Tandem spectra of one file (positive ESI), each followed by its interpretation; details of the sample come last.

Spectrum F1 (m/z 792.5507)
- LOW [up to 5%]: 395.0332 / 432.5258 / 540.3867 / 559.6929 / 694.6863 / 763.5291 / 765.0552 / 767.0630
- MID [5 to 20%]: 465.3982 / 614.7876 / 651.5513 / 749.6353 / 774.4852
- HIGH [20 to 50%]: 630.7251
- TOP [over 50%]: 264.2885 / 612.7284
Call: Tentative composition C45H79NO8P+. Some main peaks are unassigned, so the spectrum may be mixed. Elutes at 69.6 min.

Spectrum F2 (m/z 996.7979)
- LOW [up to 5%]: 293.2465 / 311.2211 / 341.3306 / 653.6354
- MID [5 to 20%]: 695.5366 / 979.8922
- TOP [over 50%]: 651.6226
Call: Tentative composition C65H106NO6+. Elutes at 70.1 min.

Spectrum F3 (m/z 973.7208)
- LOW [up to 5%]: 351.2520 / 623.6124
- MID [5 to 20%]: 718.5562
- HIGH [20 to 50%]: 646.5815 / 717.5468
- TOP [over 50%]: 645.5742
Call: Tentative composition C63H98NaO6+. This scan alone may not settle the call. Elutes at 69.1 min.

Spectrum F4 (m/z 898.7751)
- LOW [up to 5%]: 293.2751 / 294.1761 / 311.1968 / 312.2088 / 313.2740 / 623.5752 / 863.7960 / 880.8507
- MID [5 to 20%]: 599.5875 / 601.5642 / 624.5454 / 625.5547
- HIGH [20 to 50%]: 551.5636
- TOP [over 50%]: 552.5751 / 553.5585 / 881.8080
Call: Tentative composition C57H102NO6+. The selected precursor is its M+2 isotope peak. Elutes at 70.3 min.

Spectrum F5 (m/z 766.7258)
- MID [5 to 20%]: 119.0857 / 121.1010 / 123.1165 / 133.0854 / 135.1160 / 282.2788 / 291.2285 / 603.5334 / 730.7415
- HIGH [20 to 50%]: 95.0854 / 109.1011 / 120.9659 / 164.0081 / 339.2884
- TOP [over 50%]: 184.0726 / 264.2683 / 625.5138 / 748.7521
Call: Fragments with one fitting formula: 135.1160 C10H15+, 123.1165 C9H15+, 121.1010 C9H13+, 119.0857 C9H11+, 109.1011 C8H13+, 95.0854 C7H11+. Elutes at 69.2 min.

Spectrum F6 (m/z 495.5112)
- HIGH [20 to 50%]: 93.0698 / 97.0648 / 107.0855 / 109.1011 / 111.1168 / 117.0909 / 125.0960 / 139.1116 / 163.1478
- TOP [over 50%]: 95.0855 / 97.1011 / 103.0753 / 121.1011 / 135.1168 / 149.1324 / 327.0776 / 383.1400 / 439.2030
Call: Tentative composition C33H67O2+. Elutes at 68.3 min.
Annotated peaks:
- m/z 163.1478 C12H19+
- m/z 149.1324 C11H17+
- m/z 139.1116 C9H15O+
- m/z 135.1168 C10H15+
- m/z 125.0960 C8H13O+
- m/z 121.1011 C9H13+
- m/z 117.0909 C6H13O2+
- m/z 111.1168 C8H15+
- m/z 109.1011 C8H13+
- m/z 107.0855 C8H11+
- m/z 103.0753 C5H11O2+
- m/z 97.1011 C7H13+
- m/z 97.0648 C6H9O+
- m/z 95.0855 C7H11+
- m/z 93.0698 C7H9+

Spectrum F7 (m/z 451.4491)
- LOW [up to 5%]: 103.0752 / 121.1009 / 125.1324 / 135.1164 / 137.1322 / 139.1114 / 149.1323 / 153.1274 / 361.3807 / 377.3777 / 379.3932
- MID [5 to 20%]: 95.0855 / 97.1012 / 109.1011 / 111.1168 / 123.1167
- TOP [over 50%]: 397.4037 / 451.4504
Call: Candidate ion formulas, none certain: C30H59O2+ (score 0.89, explains 97%). If C30H59O2+: peaks explained: 397.4037 C26H53O2+, 379.3932 C26H51O+, 377.3777 C26H49O+, 153.1274 C10H17O+, 149.1323 C11H17+, 139.1114 C9H15O+, 137.1322 C10H17+, 135.1164 C10H15+, 125.1324 C9H17+, 123.1167 C9H15+, 121.1009 C9H13+, 111.1168 C8H15+, 109.1011 C8H13+, 103.0752 C5H11O2+, 97.1012 C7H13+, 95.0855 C7H11+. Elutes at 68.3 min.

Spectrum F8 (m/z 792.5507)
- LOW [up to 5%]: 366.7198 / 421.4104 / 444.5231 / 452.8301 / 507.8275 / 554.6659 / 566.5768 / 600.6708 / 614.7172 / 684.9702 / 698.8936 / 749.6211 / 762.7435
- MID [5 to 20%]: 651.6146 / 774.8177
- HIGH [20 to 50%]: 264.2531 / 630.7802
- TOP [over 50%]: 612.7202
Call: Ion formula C45H79NO8P+; adduct and structure open. This scan alone may not settle the call. Some main peaks are unassigned, so the spectrum may be mixed. Elutes at 68.5 min.

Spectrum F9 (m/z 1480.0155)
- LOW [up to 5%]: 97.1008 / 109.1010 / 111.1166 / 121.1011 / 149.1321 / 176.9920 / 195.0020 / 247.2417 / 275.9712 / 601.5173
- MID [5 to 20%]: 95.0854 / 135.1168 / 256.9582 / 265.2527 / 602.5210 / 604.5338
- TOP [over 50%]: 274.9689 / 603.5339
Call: Likely formula C81H150O17P2 ([M+Na]+, ion C81H150NaO17P2+). Elutes at 68.4 min.
Annotated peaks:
- m/z 274.9689 C3H10NaO9P2+
- m/z 265.2527 C18H33O+
- m/z 256.9582 C3H8NaO8P2+
- m/z 176.9920 C3H7NaO5P+
- m/z 135.1168 C10H15+
- m/z 121.1011 C9H13+
- m/z 109.1010 C8H13+
- m/z 95.0854 C7H11+

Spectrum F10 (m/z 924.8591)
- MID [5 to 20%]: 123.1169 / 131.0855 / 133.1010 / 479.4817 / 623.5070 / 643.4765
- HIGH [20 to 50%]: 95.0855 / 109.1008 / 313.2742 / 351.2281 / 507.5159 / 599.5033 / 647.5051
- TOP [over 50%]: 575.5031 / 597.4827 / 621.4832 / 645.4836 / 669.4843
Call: Fragments with one fitting formula: 133.1010 C10H13+, 131.0855 C10H11+, 123.1169 C9H15+, 109.1008 C8H13+, 95.0855 C7H11+. Elutes at 69.7 min.

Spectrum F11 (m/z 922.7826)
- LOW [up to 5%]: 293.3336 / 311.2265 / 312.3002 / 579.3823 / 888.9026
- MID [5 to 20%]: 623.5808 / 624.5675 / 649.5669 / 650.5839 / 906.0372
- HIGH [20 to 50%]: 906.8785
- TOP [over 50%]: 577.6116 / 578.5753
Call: Likely formula C59H100O6 ([M+NH4]+, ion C59H104NO6+). Elutes at 70.2 min.
Annotated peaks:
- m/z 578.5753 C42H74+•

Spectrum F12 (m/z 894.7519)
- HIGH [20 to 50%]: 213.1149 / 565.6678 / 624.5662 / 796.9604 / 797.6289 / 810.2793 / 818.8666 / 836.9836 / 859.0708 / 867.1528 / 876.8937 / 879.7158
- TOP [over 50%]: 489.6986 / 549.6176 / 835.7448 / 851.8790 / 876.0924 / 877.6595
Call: Tentative composition C57H100NO6+. Elutes at 69.4 min.

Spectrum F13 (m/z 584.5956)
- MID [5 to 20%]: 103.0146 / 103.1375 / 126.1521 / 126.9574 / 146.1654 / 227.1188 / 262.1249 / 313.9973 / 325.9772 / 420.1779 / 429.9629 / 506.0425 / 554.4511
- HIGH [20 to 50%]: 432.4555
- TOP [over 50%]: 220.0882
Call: Tentative composition C37H78NO3+. Another ion of the same compound would help confirm this. Elutes at 68.3 min.

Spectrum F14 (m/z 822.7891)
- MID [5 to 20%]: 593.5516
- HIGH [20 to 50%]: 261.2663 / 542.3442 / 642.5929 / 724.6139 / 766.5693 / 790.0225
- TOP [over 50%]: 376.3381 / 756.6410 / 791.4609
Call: Tentative composition C52H104NO5+. This scan alone may not settle the call. Elutes at 70.0 min.

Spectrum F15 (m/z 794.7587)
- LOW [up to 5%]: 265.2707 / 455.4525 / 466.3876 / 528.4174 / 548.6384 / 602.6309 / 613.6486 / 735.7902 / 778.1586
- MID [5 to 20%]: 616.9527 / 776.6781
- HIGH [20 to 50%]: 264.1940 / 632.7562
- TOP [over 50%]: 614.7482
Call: Tentative composition C50H100NO5+. This scan alone may not settle the call. Elutes at 70.2 min.

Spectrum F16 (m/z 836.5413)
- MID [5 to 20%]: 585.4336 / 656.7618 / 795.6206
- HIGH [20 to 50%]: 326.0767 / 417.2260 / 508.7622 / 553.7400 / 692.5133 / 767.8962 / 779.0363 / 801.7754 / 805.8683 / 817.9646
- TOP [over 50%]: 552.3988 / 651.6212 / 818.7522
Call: Ion formula C46H79NO10P+; adduct and structure open. This scan alone may not settle the call. Elutes at 70.2 min.

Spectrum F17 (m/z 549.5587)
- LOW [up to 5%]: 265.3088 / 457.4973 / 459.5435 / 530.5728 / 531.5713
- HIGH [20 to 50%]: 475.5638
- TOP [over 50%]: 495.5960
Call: Tentative composition C37H73O2+. This scan alone may not settle the call. Some main peaks are unassigned, so the spectrum may be mixed. Elutes at 68.3 min.

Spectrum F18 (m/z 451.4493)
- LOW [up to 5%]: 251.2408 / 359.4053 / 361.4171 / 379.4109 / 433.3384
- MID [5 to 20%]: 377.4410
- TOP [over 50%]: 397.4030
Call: Candidate ion formulas, none certain: C30H59O2+ (score 0.31, explains 30%). Elutes at 70.0 min.

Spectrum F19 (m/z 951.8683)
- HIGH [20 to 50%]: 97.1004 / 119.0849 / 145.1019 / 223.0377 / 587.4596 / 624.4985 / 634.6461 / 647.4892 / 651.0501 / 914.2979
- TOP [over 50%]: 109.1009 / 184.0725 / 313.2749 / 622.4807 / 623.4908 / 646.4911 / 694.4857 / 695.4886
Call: Fragments with one fitting formula: 119.0849 C9H11+, 109.1009 C8H13+, 97.1004 C7H13+. Elutes at 69.3 min.

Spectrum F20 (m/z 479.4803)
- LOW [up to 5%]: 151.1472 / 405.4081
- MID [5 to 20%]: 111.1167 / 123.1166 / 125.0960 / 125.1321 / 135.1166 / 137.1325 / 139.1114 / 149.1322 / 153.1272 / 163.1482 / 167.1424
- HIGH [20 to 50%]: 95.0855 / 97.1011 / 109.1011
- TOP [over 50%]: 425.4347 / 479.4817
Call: Tentative composition C32H63O2+. Elutes at 68.5 min.
Annotated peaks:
- m/z 479.4817 C32H63O2+ (precursor)
- m/z 425.4347 C28H57O2+ (loss of C4H6)
- m/z 405.4081 C28H53O+ (loss of C4H10O)
- m/z 167.1424 C11H19O+
- m/z 163.1482 C12H19+
- m/z 153.1272 C10H17O+
- m/z 151.1472 C11H19+
- m/z 149.1322 C11H17+
- m/z 139.1114 C9H15O+
- m/z 137.1325 C10H17+
- m/z 135.1166 C10H15+
- m/z 125.1321 C9H17+
- m/z 125.0960 C8H13O+
- m/z 123.1166 C9H15+
- m/z 111.1167 C8H15+
- m/z 109.1011 C8H13+
- m/z 97.1011 C7H13+
- m/z 95.0855 C7H11+

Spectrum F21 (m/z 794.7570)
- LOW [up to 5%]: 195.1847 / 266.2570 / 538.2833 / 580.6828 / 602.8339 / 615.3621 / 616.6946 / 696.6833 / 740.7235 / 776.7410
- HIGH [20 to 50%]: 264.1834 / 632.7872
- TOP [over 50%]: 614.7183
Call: Tentative composition C50H100NO5+. Elutes at 69.1 min.

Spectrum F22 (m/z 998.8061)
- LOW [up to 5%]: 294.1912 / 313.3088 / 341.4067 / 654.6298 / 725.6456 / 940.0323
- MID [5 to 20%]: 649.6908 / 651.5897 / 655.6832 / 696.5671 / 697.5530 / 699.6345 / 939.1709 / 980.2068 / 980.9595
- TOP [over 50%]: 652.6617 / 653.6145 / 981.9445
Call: Ion formula C65H106NO6+; adduct and structure open. The selected precursor is its M+2 isotope peak. Elutes at 70.2 min.

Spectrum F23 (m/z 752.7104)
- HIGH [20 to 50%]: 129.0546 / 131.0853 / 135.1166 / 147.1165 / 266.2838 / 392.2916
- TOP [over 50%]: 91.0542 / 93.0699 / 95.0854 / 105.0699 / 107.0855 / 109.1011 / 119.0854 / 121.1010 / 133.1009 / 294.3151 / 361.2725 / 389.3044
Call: Tentative composition C47H94NO5+. This scan alone may not settle the call. Elutes at 68.5 min.
Annotated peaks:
- m/z 389.3044 C25H41O3+
- m/z 361.2725 C23H37O3+
- m/z 294.3151 C20H40N+
- m/z 266.2838 C18H36N+
- m/z 147.1165 C11H15+
- m/z 135.1166 C10H15+
- m/z 133.1009 C10H13+
- m/z 131.0853 C10H11+
- m/z 129.0546 C6H9O3+
- m/z 121.1010 C9H13+
- m/z 119.0854 C9H11+
- m/z 109.1011 C8H13+
- m/z 107.0855 C8H11+
- m/z 105.0699 C8H9+
- m/z 95.0854 C7H11+
- m/z 93.0699 C7H9+
- m/z 91.0542 C7H7+

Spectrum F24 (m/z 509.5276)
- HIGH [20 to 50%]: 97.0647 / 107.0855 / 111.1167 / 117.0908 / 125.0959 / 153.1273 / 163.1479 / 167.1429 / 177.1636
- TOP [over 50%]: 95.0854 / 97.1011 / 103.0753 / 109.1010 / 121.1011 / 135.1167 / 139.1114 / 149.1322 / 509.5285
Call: [M+H]+ of C34H68O2; a weak lead is Methyl Tritriacontanoate, CCCCCCCCCCCCCCCCCCCCCCCCCCCCCCCCC(=O)OC or something close to it. Elutes at 69.0 min.
Structure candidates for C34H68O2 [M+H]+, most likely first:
- Methyl Tritriacontanoate, CCCCCCCCCCCCCCCCCCCCCCCCCCCCCCCCC(=O)OC (14%)
- decyl tetracosanoate, CCCCCCCCCCCCCCCCCCCCCCCC(=O)OCCCCCCCCCC (8%)
- octyl hexacosanoate, CCCCCCCCCCCCCCCCCCCCCCCCCC(=O)OCCCCCCCC (6%)
- other (72%)
Annotated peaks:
- m/z 509.5285 C34H69O2+ (precursor)
- m/z 177.1636 C13H21+
- m/z 167.1429 C11H19O+
- m/z 163.1479 C12H19+
- m/z 153.1273 C10H17O+
- m/z 149.1322 C11H17+
- m/z 139.1114 C9H15O+
- m/z 135.1167 C10H15+
- m/z 125.0959 C8H13O+
- m/z 121.1011 C9H13+
- m/z 117.0908 C6H13O2+
- m/z 111.1167 C8H15+
- m/z 109.1010 C8H13+
- m/z 107.0855 C8H11+
- m/z 103.0753 C5H11O2+
- m/z 97.1011 C7H13+
- m/z 97.0647 C6H9O+
- m/z 95.0854 C7H11+

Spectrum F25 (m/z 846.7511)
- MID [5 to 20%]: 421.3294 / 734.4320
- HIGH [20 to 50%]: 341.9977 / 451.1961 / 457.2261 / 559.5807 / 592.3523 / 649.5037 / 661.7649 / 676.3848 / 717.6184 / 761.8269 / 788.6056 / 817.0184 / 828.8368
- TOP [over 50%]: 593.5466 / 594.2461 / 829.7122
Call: Tentative composition C53H100NO6+. Elutes at 70.0 min.

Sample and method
Organism: Mus musculus
Acquired on: LTQ Orbitrap Velos
Preparation in this study: MPLEx chloroform/methanol extraction of homogenized cortex, lipid phase analysed by reversed-phase LC-MS/MS (C18 HSS T3 150 mm column), positive mode, LTQ Orbitrap Velos.
Study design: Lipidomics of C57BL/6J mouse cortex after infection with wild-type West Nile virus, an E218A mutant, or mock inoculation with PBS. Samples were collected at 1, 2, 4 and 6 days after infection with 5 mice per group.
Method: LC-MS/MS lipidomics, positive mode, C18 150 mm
Extract: MPLEx chloroform/methanol, lipid phase
Treatment: mock (PBS)
Strain: C57BL/6J
Material: brain cortex
Time: 1 days
Data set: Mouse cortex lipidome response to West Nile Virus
Tags: omics, lipidomics, WNV
